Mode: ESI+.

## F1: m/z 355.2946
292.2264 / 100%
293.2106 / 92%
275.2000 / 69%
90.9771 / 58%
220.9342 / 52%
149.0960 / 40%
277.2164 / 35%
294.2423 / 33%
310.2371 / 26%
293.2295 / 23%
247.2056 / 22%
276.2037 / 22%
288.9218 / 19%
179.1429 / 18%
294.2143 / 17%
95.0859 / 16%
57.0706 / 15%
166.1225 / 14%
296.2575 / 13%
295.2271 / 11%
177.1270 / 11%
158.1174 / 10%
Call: Best ion formula, uncertain: C20H39N2O3+. This ion alone may not settle the call. Retention 4.7 min.

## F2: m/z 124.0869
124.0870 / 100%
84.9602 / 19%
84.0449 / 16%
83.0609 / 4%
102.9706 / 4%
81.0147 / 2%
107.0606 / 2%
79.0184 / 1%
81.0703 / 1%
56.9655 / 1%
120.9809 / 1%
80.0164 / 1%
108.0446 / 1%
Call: Best ion formula, uncertain: C6H10N3+. This scan alone may not settle the call. Retention 5.1 min.

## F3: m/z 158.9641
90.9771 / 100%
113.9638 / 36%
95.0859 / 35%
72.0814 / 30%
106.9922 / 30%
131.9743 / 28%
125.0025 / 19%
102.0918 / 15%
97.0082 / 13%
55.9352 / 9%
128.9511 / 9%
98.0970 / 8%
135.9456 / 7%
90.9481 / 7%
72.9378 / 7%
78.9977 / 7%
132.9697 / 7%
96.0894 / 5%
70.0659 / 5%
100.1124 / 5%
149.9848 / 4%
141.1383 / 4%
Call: Likely inorganic or metal-containing ion. Retention 5.1 min.

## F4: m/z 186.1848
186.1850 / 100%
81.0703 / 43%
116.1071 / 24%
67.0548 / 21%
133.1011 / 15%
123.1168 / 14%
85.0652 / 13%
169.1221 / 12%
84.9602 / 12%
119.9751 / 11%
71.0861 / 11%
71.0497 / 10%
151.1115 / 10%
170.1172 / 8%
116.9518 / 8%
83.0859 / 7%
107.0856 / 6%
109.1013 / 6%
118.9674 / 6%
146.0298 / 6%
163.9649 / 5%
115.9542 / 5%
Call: Ion C11H24NO+, likely [M+H]+ of C11H23NO; structure open. Retention 4.8 min.
Assigned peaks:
  m/z 67.0548 C5H7+ (C6H17NO lost)
  m/z 71.0497 C4H7O+ (C7H17N lost)
  m/z 71.0861 C5H11+ (C6H13NO lost)
  m/z 81.0703 C6H9+ (C5H15NO lost)
  m/z 83.0859 C6H11+ (C5H13NO lost)
  m/z 85.0652 C5H9O+ (C6H15N lost)
  m/z 109.1013 C8H13+ (C3H11NO lost)
  m/z 116.1071 C6H14NO+ (C5H10 lost)
  m/z 123.1168 C9H15+ (C2H9NO lost)
  m/z 186.1850 C11H24NO+ precursor

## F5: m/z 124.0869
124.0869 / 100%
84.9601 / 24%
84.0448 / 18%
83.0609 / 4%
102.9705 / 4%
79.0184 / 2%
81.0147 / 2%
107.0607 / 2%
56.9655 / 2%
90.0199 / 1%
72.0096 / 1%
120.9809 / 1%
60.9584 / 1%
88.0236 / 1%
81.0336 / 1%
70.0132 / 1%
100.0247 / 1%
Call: Best ion formula, uncertain: C6H10N3+. This scan alone may not settle the call. Retention 4.9 min.

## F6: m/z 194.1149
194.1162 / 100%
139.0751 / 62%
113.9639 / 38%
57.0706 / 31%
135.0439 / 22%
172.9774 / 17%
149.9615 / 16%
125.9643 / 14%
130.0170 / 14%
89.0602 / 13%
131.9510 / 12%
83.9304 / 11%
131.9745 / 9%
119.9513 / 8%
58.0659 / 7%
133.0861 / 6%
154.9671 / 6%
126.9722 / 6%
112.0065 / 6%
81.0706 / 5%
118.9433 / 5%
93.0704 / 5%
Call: Likely inorganic or metal-containing ion. This scan alone may not settle the call. Retention 4.7 min.

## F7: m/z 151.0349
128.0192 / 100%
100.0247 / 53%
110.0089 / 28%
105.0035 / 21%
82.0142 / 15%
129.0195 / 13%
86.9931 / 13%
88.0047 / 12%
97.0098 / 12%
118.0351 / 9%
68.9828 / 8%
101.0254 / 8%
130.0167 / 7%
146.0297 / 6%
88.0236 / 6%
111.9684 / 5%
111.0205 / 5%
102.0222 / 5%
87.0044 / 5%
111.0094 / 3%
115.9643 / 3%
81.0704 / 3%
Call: Likely magnesium adduct ion: MgC5H7N2O2+. Retention 5.2 min.

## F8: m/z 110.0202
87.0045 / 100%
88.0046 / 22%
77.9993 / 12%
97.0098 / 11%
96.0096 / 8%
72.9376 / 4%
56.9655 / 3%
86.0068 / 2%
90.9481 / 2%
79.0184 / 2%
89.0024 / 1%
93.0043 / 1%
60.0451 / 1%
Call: Likely magnesium adduct ion: MgC2H4N3O+. This scan alone may not settle the call. Retention 5.2 min.

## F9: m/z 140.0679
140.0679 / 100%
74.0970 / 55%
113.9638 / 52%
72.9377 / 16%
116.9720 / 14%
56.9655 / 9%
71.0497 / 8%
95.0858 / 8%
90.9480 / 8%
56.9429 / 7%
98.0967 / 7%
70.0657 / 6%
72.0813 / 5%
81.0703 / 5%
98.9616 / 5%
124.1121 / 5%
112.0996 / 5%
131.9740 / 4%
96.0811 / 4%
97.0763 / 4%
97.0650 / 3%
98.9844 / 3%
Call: By mass alone: 72.0813 C4H10N+, 71.0497 C4H7O+, 70.0657 C4H8N+. Formula: undetermined. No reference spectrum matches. Retention 4.6 min.

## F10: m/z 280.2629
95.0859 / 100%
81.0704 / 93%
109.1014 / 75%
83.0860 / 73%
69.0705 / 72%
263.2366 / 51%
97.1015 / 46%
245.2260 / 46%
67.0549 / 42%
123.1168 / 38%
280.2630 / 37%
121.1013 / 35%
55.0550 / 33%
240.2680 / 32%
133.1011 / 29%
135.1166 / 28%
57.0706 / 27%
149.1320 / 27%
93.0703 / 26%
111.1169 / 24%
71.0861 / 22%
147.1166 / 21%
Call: A weak lead: FA 18:2 amide, C18H33NO, [M+H]+. Retention 5.0 min.
Assigned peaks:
  m/z 55.0550 C4H7+
  m/z 57.0706 C4H9+
  m/z 67.0549 C5H7+
  m/z 69.0705 C5H9+
  m/z 71.0861 C5H11+
  m/z 81.0704 C6H9+ (C12H25NO lost)
  m/z 83.0860 C6H11+ (C12H23NO lost)
  m/z 93.0703 C7H9+ (C11H25NO lost)
  m/z 95.0859 C7H11+ (C11H23NO lost)
  m/z 97.1015 C7H13+ (C11H21NO lost)
  m/z 109.1014 C8H13+ (C10H21NO lost)
  m/z 111.1169 C8H15+ (C10H19NO lost)
  m/z 121.1013 C9H13+ (C9H21NO lost)
  m/z 123.1168 C9H15+ (C9H19NO lost)
  m/z 133.1011 C10H13+ (C8H21NO lost)
  m/z 135.1166 C10H15+ (C8H19NO lost)
  m/z 147.1166 C11H15+ (C7H19NO lost)
  m/z 149.1320 C11H17+ (C7H17NO lost)
  m/z 245.2260 C18H29+ (H2O + NH3 lost)
  m/z 263.2366 C18H31O+ (NH3 lost)
  m/z 280.2630 C18H34NO+ precursor

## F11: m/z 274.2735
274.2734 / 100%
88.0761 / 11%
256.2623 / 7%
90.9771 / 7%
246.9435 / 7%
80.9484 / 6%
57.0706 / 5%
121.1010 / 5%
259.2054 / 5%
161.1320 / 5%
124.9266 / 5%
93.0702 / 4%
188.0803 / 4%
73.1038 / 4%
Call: Composition C16H36NO2+; not identified further. Retention 4.8 min.

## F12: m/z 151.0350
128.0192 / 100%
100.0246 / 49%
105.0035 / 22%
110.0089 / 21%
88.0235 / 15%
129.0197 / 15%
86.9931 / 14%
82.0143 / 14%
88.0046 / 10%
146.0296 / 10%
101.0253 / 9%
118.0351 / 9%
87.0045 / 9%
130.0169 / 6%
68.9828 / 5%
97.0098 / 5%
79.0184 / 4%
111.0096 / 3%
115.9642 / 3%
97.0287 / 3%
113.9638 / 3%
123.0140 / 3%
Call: Likely magnesium adduct ion: MgC5H7N2O2+. Retention 4.7 min.

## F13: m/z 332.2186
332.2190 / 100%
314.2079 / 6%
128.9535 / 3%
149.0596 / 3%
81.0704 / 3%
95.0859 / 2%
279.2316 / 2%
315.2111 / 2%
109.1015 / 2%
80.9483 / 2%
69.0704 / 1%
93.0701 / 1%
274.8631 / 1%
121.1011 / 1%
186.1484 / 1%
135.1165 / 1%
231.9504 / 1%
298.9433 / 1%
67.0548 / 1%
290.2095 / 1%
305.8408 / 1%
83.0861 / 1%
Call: Best ion formula, uncertain: C18H31NNaO3+. This scan alone may not settle the call. Retention 4.7 min.
Assigned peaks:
  m/z 67.0548 C5H7+
  m/z 69.0704 C5H9+
  m/z 81.0704 C6H9+
  m/z 83.0861 C6H11+
  m/z 93.0701 C7H9+
  m/z 95.0859 C7H11+
  m/z 109.1015 C8H13+
  m/z 121.1011 C9H13+
  m/z 135.1165 C10H15+ (C8H16NNaO3 lost)
  m/z 149.0596 C9H9O2+ (C9H22NNaO lost)
  m/z 186.1484 C10H20NO2+ (C8H11NaO lost)
  m/z 279.2316 C18H31O2+ (NNaO lost)
  m/z 290.2095 C16H29NNaO2+ (C2H2O lost)
  m/z 332.2190 C18H31NNaO3+ precursor

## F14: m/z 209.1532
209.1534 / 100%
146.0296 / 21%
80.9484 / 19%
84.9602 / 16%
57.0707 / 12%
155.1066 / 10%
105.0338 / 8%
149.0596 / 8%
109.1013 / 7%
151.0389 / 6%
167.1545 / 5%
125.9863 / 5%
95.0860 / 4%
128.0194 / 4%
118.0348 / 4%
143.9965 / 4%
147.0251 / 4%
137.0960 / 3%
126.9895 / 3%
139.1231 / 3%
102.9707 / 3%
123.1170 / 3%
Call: Composition C13H21O2+; not identified further. This scan alone may not settle the call. Retention 4.9 min.

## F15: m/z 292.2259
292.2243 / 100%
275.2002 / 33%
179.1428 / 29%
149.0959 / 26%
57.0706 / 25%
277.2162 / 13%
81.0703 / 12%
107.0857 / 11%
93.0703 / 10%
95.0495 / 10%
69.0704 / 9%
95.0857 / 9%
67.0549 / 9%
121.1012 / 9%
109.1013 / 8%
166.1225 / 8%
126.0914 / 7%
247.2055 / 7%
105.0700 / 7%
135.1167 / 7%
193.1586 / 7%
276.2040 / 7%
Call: Precursor loses NH3 to 275.2002, CH3NO to 247.2055. Candidate ion formulas, none certain: C18H30NO2+ 0.84. Assuming C18H30NO2+: fragment formulas: 275.2002 C18H27O2+, 247.2055 C17H27O+, 193.1586 C13H21O+, 179.1428 C12H19O+, 166.1225 C10H16NO+, 149.0959 C10H13O+, 135.1167 C10H15+, 126.0914 C7H12NO+, 121.1012 C9H13+, 109.1013 C8H13+, 107.0857 C8H11+, 105.0700 C8H9+, 95.0857 C7H11+, 95.0495 C6H7O+, 93.0703 C7H9+, 81.0703 C6H9+, 69.0704 C5H9+, 67.0549 C5H7+, 57.0706 C4H9+. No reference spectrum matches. Retention 4.9 min.

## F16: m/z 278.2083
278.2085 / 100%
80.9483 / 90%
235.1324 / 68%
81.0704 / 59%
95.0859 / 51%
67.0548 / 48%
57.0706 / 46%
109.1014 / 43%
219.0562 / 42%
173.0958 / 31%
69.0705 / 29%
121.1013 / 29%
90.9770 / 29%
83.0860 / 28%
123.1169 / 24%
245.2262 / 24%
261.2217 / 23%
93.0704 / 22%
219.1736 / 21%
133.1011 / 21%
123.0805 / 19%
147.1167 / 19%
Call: Composition C15H29NNaO2+; not identified further. This ion alone may not settle the call. Retention 4.6 min.
Assigned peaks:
  m/z 57.0706 C4H9+
  m/z 67.0548 C5H7+
  m/z 69.0705 C5H9+
  m/z 81.0704 C6H9+ (C9H20NNaO2 lost)
  m/z 83.0860 C6H11+ (C9H18NNaO2 lost)
  m/z 93.0704 C7H9+ (C8H20NNaO2 lost)
  m/z 95.0859 C7H11+ (C8H18NNaO2 lost)
  m/z 109.1014 C8H13+ (C7H16NNaO2 lost)
  m/z 121.1013 C9H13+ (C6H16NNaO2 lost)
  m/z 123.0805 C8H11O+ (C7H18NNaO lost)
  m/z 123.1169 C9H15+ (C6H14NNaO2 lost)
  m/z 133.1011 C10H13+ (C5H16NNaO2 lost)
  m/z 147.1167 C11H15+ (C4H14NNaO2 lost)
  m/z 219.1736 C15H23O+ (H6NNaO lost)
  m/z 278.2085 C15H29NNaO2+ precursor

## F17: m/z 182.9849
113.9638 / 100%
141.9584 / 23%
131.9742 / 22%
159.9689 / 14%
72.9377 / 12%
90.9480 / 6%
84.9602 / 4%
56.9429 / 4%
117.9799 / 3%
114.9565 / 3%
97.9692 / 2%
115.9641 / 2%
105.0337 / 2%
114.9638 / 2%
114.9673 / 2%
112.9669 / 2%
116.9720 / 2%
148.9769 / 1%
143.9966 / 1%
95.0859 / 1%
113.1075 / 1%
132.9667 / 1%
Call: Likely inorganic or metal-containing ion. Retention 5.1 min.

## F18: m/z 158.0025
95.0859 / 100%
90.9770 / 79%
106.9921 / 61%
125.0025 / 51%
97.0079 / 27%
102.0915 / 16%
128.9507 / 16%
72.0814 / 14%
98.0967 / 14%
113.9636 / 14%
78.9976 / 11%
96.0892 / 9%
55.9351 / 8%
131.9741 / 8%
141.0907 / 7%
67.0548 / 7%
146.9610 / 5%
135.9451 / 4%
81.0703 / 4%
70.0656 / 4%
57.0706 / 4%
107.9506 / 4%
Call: Formula: undetermined. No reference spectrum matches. Retention 4.7 min.

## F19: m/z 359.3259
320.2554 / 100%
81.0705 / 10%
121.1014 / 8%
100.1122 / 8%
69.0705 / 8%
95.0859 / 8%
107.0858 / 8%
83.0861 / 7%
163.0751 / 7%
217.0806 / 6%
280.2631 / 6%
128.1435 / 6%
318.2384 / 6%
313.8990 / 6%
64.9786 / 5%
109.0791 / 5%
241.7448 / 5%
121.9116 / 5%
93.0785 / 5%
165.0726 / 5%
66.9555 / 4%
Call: Best ion formula, uncertain: C20H43N2O3+. The call may need more than this one scan. Some main peaks are unassigned, so the spectrum may be mixed. Retention 5.2 min.

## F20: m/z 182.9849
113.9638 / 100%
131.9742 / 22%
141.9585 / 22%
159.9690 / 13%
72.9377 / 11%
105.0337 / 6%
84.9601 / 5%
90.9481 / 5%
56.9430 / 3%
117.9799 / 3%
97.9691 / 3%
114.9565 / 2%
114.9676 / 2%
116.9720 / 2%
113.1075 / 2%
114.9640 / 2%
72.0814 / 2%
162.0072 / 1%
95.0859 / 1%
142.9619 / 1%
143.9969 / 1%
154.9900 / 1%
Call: Likely inorganic or metal-containing ion. Retention 4.9 min.

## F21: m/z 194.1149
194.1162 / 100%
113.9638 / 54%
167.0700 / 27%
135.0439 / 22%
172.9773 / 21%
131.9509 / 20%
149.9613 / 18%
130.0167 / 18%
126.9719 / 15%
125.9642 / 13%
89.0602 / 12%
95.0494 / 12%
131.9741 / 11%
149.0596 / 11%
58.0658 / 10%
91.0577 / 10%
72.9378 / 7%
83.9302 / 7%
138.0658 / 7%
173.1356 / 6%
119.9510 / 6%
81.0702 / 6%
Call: Likely inorganic or metal-containing ion. This scan alone may not settle the call. Retention 5.1 min.

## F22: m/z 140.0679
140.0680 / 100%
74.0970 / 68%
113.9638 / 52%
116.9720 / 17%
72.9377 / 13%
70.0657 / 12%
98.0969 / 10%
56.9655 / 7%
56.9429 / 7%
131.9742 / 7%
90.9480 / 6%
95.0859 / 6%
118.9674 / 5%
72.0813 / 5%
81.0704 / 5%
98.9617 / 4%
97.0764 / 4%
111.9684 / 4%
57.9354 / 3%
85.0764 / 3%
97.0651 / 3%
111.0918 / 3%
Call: By mass alone: 72.0813 C4H10N+, 70.0657 C4H8N+. Possible markers: 70.0657 (proline immonium). Formula: undetermined. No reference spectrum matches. Retention 4.9 min.

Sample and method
Mass spectrometer: Q Exactive
Study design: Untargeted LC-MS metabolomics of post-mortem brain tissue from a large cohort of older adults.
Run details: run type: blank
Title: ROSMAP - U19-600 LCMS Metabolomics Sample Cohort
